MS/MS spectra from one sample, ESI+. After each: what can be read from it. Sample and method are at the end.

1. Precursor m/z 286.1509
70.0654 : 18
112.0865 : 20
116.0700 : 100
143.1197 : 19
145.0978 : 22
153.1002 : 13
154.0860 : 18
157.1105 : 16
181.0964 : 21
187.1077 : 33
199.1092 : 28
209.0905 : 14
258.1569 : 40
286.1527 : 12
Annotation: Ion formula probably C11H20N5O4+. The call may need more than this one scan. tR 0.5 min.
Chance of each structure for C11H19N5O4 [M+H]+: cyclo(L-arginyl-glutamyl), N=C(N)NCCCC1NC(=O)C(CCC(=O)O)NC1=O, p=0.19; NC(N)=NCCCC(NC(=O)C1CCC(=O)N1)C(=O)O, p=0.05; not listed, p=0.76
Annotated peaks: 70.0654: C4H8N+; 112.0865: C5H10N3+ loss of C6H10N2O4; 116.0700: C5H10NO2+ loss of C6H10N4O2; 145.0978: C6H13N2O2+ loss of C5H7N3O2; 153.1002: C6H11N5+•; 154.0860: C8H12NO2+ loss of C3H8N4O2; 181.0964: C9H13N2O2+ loss of C2H7N3O2; 187.1077: C8H15N2O3+ loss of C3H5N3O; 209.0905: C8H11N5O2+•; 286.1527: precursor

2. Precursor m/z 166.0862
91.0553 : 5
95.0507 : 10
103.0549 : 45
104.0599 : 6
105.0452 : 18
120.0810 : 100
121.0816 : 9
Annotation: Ion formula probably C9H12NO2+. May be an in-source fragment. tR 1.5 min.
Annotated peaks: 103.0549: C8H7+ loss of CH5NO2; 120.0810: C8H10N+ loss of CH2O2

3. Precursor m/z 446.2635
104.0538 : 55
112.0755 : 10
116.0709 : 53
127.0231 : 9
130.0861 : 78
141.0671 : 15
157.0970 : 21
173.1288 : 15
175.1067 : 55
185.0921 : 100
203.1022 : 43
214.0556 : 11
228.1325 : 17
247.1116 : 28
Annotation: Fragments with one fitting formula: 157.0970 C7H13N2O2+, 130.0861 C6H12NO2+, 116.0709 C5H10NO2+, 112.0755 C6H10NO+. tR 2.0 min.

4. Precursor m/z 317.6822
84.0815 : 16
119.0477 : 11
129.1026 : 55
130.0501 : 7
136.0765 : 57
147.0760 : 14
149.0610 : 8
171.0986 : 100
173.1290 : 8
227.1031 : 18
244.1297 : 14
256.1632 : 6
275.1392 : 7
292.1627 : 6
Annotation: Not annotated. tR 2.1 min.

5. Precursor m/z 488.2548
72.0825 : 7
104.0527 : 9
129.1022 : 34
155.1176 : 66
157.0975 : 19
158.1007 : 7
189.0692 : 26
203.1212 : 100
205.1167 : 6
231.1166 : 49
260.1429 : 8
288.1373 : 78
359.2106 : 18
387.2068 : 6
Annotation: Ion C21H38N5O6S+, likely [M+H]+ of C21H37N5O6S; structure open. A better scan would help confirm this. tR 2.9 min.
Chance of each structure for C21H37N5O6S [M+H]+: CSCCC(N)C(=O)N1CCCC1C(=O)NC(CC(C)C)C(=O)NC(CCC(N)=O)C(=O)O (in silico), p=0.08; CCC(C)C(NC(=O)C1CCCN1C(=O)C(N)CCSC)C(=O)NC(CCC(N)=O)C(=O)O (in silico), p=0.04; not listed, p=0.88
Annotated peaks: 104.0527: C4H10NS+; 129.1022: C6H13N2O+; 155.1176: C8H15N2O+; 157.0975: C7H13N2O2+; 203.1212: C9H19N2OS+; 288.1373: C12H22N3O3S+; 359.2106: C16H31N4O3S+ loss of C5H7NO3

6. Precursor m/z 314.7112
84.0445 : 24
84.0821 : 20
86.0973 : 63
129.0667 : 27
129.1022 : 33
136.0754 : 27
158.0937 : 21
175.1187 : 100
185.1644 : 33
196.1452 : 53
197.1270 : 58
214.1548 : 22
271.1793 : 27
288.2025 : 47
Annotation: Fragments with one fitting formula: 84.0445 C4H6NO+. tR 3.0 min.

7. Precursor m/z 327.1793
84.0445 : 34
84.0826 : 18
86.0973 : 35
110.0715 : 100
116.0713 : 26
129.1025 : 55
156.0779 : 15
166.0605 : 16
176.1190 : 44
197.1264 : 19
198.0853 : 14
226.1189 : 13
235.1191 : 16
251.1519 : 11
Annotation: Fragments with one fitting formula: 129.1025 C6H13N2O+, 84.0445 C4H6NO+. tR 3.1 min.

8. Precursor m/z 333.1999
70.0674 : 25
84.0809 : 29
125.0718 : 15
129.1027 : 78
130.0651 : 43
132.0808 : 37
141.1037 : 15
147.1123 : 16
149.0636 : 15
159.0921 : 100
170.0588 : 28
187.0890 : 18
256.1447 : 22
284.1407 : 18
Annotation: Fragments with one fitting formula: 147.1123 C6H15N2O2+, 132.0808 C9H10N+, 130.0651 C9H8N+, 129.1027 C6H13N2O+, 84.0809 C5H10N+. tR 3.1 min.

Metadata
Source given for the study: food metagenome
Instrument: maXis
Sample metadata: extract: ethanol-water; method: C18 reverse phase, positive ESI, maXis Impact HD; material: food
Title: GFOP - Food - Plate1-26;28
Accession: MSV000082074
